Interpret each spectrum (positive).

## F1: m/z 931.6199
467.325(57%) 466.314(100%) 450.314(12%) [C33H40N+] 449.309(21%) 448.305(69%) [C26H42NO5+] 431.305(24%) 430.297(88%) [C26H40NO4+] 412.281(46%) 393.404(10%) 339.267(10%)
Best ion formula, uncertain: C52H87N2O12+. (p = 0.86). Retention 4.7 min.

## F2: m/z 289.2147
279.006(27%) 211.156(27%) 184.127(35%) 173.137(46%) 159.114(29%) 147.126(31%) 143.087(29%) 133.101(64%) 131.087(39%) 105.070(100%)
Best ion formula, uncertain: C19H29O2+. This scan alone may not settle the call. Some main peaks are unassigned, so the spectrum may be mixed. Retention 6.8 min.

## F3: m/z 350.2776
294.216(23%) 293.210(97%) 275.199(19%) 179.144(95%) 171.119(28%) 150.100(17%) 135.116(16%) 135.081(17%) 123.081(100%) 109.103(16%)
Best ion formula, uncertain: C22H37O3+. What was isolated is the M+1 isotope of that ion. (p = 0.65). Retention 8.0 min.

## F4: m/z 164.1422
164.145(13%) [C11H18N+ (precursor)] 149.118(20%) 146.099(9%) 136.111(14%) [C9H14N+ (C2H4 lost)] 135.104(100%) 134.096(38%) [C9H12N+ (C2H6 lost)] 131.075(6%) 120.081(13%) [C8H10N+ (C3H8 lost)] 119.075(5%) 115.053(5%)
C11H18N+; most likely C11H17N as [M+H]+. No structure assigned. (p = 0.89). Retention 10.5 min.

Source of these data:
Source: Acropora yongei
Acquired on: maXis
Material: coral tissue extract
Extract: 70% methanol
Method: C18 UPLC, positive ESI, maXis Q-TOF
Data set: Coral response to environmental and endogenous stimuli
